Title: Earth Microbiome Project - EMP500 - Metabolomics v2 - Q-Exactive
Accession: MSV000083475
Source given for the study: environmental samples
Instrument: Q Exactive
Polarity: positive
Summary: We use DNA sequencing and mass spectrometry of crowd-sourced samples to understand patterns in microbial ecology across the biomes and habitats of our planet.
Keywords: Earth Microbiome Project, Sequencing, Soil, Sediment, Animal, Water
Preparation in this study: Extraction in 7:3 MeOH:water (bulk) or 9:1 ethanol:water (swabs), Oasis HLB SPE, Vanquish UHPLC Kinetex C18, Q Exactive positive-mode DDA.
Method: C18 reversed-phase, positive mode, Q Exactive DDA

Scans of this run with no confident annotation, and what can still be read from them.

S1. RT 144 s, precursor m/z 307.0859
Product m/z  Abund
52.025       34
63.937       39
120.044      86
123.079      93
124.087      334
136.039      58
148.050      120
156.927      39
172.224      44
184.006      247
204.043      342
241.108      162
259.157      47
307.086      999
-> [M+H]+ of C13H14N4O3S, probably Cc1cc(C)nc(NS(=O)(=O)c2ccc(NC=O)cc2)n1. (p = 0.71).
Chance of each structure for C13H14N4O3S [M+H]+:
  Cc1cc(C)nc(NS(=O)(=O)c2ccc(NC=O)cc2)n1: 0.71
  none of these: 0.29
Assigned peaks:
  m/z 120.044 C7H6NO+
  m/z 123.079 C6H9N3+•
  m/z 124.087 C6H10N3+
  m/z 136.039 C7H6NO2+
  m/z 148.050 C7H6N3O+
  m/z 184.006 C7H6NO3S+
  m/z 204.043 C6H10N3O3S+
  m/z 241.108 C13H13N4O+
  m/z 307.086 C13H15N4O3S+ precursor

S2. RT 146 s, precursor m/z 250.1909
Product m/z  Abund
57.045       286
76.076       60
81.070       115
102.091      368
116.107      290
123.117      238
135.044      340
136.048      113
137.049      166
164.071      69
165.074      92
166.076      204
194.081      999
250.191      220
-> Small ions: 123.117 C9H15+, 116.107 C6H14NO+, 102.091 C5H12NO+, 81.070 C6H9+, 76.076 C3H10NO+, 57.045 C2H5N2+. No formula scored well. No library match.

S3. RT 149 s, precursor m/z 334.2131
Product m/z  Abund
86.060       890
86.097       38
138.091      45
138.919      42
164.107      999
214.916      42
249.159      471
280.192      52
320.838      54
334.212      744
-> C18H28N3O3+; most likely C18H27N3O3 as [M+H]+. No structure assigned. (p = 0.81).
Assigned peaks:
  m/z 86.060 C4H8NO+
  m/z 138.091 C8H12NO+
  m/z 164.107 C10H14NO+
  m/z 249.159 C14H21N2O2+
  m/z 334.212 C18H28N3O3+ precursor

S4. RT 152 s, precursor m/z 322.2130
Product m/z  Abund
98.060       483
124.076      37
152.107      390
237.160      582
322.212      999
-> C17H28N3O3+; most likely C17H27N3O3 as [M+H]+. No structure assigned. (p = 0.73).
Assigned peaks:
  m/z 98.060 C5H8NO+
  m/z 124.076 C7H10NO+
  m/z 152.107 C9H14NO+
  m/z 237.160 C13H21N2O2+
  m/z 322.212 C17H28N3O3+ precursor

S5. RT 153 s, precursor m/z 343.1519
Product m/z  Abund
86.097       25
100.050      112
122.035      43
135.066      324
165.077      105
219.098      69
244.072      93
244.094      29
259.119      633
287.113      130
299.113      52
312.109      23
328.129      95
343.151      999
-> Small ions: 135.066 C6H7N4+, 122.035 C5H4N3O+, 100.050 C3H6N3O+. No formula scored well. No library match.

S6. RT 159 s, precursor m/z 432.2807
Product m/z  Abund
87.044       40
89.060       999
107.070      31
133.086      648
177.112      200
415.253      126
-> [M+NH4]+ of C18H38O10, probably Nonaethylene glycol, OCCOCCOCCOCCOCCOCCOCCOCCOCCO. (p = 0.88).
Chance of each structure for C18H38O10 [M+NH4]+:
  Nonaethylene glycol, OCCOCCOCCOCCOCCOCCOCCOCCOCCO: 0.88
  none of these: 0.12
Assigned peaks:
  m/z 89.060 C4H9O2+
  m/z 133.086 C6H13O3+
  m/z 177.112 C8H17O4+
  m/z 415.253 C18H39O10+

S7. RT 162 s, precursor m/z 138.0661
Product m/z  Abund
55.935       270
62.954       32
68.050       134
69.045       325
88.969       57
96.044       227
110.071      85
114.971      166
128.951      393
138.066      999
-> The ion is C6H8N3O+. A better scan would help confirm this.

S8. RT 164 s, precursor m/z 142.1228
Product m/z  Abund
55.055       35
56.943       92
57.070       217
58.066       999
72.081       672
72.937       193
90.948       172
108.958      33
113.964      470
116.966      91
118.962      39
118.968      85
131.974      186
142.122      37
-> C8H16NO+; most likely C8H15NO as [M+H]+. No structure assigned. (p = 0.84).
Assigned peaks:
  m/z 57.070 C4H9+
  m/z 58.066 C3H8N+
  m/z 72.081 C4H10N+
  m/z 142.122 C8H16NO+ precursor

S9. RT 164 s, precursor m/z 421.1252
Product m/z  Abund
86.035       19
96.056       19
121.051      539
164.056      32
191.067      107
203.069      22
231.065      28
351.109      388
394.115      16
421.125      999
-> Small ions: 121.051 C5H5N4+. Candidate ion formulas, none certain: C20H17N6O5+ (80% of fragment height). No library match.

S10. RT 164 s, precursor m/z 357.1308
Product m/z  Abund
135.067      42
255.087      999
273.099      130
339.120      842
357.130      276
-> Precursor loses H2O to 339.120. No formula scored well. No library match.

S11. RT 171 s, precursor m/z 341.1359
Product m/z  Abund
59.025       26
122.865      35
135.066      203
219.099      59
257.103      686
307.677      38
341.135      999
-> C16H17N6O3+; most likely C16H16N6O3 as [M+H]+. No structure assigned. (p = 0.74).
Chance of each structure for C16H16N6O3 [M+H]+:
  clathridimine, CN1C(=N)NC(=Nc2nc(Cc3ccc4c(c3)OCO4)cn2C)C1=O: 0.14
  Cc1noc(CNc2ncc(Cc3ccc4c(c3)OCO4)c(N)n2)n1 (in silico): 0.05
  none of these: 0.81
Assigned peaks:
  m/z 135.066 C6H7N4+
  m/z 219.099 C9H11N6O+
  m/z 257.103 C13H13N4O2+
  m/z 341.135 C16H17N6O3+ precursor

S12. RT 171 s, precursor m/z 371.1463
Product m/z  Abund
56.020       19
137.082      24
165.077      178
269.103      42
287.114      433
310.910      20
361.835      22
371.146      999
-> Small ions: 165.077 C7H9N4O+, 137.082 C6H9N4+. Candidate ion formulas, none certain: C17H19N6O4+ (77% of fragment height). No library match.

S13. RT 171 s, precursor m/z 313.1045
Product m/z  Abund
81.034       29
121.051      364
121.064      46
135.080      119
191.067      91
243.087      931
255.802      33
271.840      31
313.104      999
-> Best ion formula, uncertain: C16H18NaO5+. This ion alone may not settle the call.

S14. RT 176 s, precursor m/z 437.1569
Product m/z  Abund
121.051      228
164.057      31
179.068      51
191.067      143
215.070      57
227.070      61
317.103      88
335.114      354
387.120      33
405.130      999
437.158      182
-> Best ion formula, uncertain: C21H21N6O5+. (p = 0.50).
Assigned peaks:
  m/z 121.051 C5H5N4+
  m/z 179.068 C6H7N6O+
  m/z 215.070 C13H11O3+
  m/z 227.070 C14H11O3+
  m/z 317.103 C18H13N4O2+
  m/z 335.114 C18H15N4O3+
  m/z 405.130 C20H17N6O4+
  m/z 437.158 C21H21N6O5+ precursor

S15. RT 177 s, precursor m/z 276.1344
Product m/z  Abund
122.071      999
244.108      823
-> Best ion formula, uncertain: C14H18N3O3+. (p = 0.50).
Assigned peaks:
  m/z 122.071 C6H8N3+
  m/z 244.108 C13H14N3O2+

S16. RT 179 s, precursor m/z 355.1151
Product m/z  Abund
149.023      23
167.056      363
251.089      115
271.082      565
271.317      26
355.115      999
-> Small ions: 167.056 C6H7N4O2+. Candidate ion formulas, none certain: C16H15N6O4+ (86% of fragment height). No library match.

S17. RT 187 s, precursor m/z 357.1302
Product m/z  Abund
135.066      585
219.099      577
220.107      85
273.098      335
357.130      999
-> Small ions: 135.066 C6H7N4+. Candidate ion formulas, none certain: C16H17N6O4+ (97% of fragment height). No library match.

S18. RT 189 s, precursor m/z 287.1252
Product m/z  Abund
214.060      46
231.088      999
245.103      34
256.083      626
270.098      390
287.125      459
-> Best ion formula, uncertain: C13H15N6O2+. (p = 0.66).
Assigned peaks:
  m/z 231.088 C11H11N4O2+
  m/z 256.083 C12H10N5O2+
  m/z 270.098 C13H12N5O2+
  m/z 287.125 C13H15N6O2+ precursor

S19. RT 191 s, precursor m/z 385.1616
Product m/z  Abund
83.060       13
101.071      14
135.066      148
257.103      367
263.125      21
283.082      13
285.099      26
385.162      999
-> Best ion formula, uncertain: C18H21N6O4+. (p = 0.60).
Assigned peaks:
  m/z 135.066 C6H7N4+
  m/z 257.103 C13H13N4O2+
  m/z 263.125 C11H15N6O2+
  m/z 385.162 C18H21N6O4+ precursor

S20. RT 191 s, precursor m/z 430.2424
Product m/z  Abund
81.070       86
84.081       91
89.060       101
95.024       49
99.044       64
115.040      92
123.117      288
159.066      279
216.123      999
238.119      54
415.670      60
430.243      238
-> [M+H]+ of C21H35NO8, probably COC(=O)CCC(=O)OCCN1C(C)(C)CC(OC(=O)CCC(=O)OC)CC1(C)C. Likely class: Carboxylic acids and derivatives. (p = 0.76).
Chance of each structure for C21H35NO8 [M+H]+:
  COC(=O)CCC(=O)OCCN1C(C)(C)CC(OC(=O)CCC(=O)OC)CC1(C)C: 0.76
  none of these: 0.24
Assigned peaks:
  m/z 81.070 C6H9+
  m/z 84.081 C5H10N+ tetrahydropyridinium (piperidine type)
  m/z 89.060 C4H9O2+
  m/z 99.044 C5H7O2+
  m/z 115.040 C5H7O3+
  m/z 123.117 C9H15+
  m/z 159.066 C7H11O4+
  m/z 216.123 C10H18NO4+
  m/z 430.243 C21H36NO8+ precursor

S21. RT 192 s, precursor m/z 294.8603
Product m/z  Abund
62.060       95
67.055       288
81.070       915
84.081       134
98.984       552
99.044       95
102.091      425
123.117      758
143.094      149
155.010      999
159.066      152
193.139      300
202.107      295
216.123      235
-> Small ions: 84.081 C5H10N+, 81.070 C6H9+, 67.055 C5H7+, 62.060 C2H8NO+. No formula scored well. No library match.

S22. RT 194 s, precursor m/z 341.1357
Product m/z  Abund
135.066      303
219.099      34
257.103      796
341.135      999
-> C16H17N6O3+; most likely C16H16N6O3 as [M+H]+. No structure assigned. (p = 0.74).
Chance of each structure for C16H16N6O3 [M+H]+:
  clathridimine, CN1C(=N)NC(=Nc2nc(Cc3ccc4c(c3)OCO4)cn2C)C1=O: 0.14
  Cc1noc(CNc2ncc(Cc3ccc4c(c3)OCO4)c(N)n2)n1 (in silico): 0.05
  none of these: 0.81
Assigned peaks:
  m/z 135.066 C6H7N4+
  m/z 219.099 C9H11N6O+
  m/z 257.103 C13H13N4O2+
  m/z 341.135 C16H17N6O3+ precursor

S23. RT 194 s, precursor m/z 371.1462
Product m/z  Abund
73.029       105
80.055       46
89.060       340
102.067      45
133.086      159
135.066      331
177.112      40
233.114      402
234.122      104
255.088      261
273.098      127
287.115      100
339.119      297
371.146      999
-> Best ion formula, uncertain: C19H24NaO6+. This ion alone may not settle the call. (p = 0.69).
Assigned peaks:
  m/z 73.029 C3H5O2+
  m/z 89.060 C4H9O2+
  m/z 133.086 C6H13O3+
  m/z 177.112 C8H17O4+
  m/z 233.114 C12H18NaO3+
  m/z 339.119 C18H20NaO5+
  m/z 371.146 C19H24NaO6+ precursor

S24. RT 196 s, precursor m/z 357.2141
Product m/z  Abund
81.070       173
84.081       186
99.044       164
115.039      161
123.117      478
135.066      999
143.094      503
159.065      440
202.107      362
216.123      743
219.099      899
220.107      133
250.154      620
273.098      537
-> Small ions: 135.066 C6H7N4+, 123.117 C9H15+, 115.039 C5H7O3+, 99.044 C5H7O2+, 84.081 C5H10N+, 81.070 C6H9+. Commonly read as 84.081 (lysine or pipecolate immonium), though other structures fit. No formula scored well. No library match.

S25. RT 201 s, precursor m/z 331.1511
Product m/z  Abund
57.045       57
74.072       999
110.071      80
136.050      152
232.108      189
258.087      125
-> C15H19N6O3+; most likely C15H18N6O3 as [M+H]+. No structure assigned. Likely class: Benzodioxoles. (p = 0.88).
Chance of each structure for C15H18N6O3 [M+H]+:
  CNC(N)=NC(=O)Nc1nc(Cc2ccc3c(c2)OCO3)cn1C: 0.50
  CN(C(=N)N)C(=O)Nc1nc(Cc2ccc3c(c2)OCO3)cn1C (in silico): 0.06
  none of these: 0.44
Assigned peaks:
  m/z 57.045 C2H5N2+
  m/z 110.071 C5H8N3+
  m/z 136.050 C6H6N3O+
  m/z 232.108 C12H14N3O2+
  m/z 258.087 C13H12N3O3+

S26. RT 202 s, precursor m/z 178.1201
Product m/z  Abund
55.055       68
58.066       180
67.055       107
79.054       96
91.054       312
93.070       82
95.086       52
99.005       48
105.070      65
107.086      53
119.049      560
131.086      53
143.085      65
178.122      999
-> Small ions: 95.086 C7H11+, 67.055 C5H7+, 58.066 C3H8N+, 55.055 C4H7+. No formula scored well. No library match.

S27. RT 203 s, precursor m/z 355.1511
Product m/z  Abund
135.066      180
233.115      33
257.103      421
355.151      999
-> Best ion formula, uncertain: C19H24NaO5+. This ion alone may not settle the call.

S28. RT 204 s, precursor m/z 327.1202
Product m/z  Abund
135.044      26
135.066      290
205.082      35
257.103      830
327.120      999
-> The ion is C17H20NaO5+. This ion alone may not settle the call.

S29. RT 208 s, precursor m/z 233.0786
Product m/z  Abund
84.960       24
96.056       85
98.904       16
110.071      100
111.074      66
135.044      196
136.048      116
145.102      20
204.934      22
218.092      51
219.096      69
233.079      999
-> C11H14NaO4+; most likely C11H14O4 as [M+Na]+. No structure assigned. A better scan would help confirm this. (p = 0.70).
Assigned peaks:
  m/z 135.044 C8H7O2+
  m/z 233.079 C11H14NaO4+ precursor
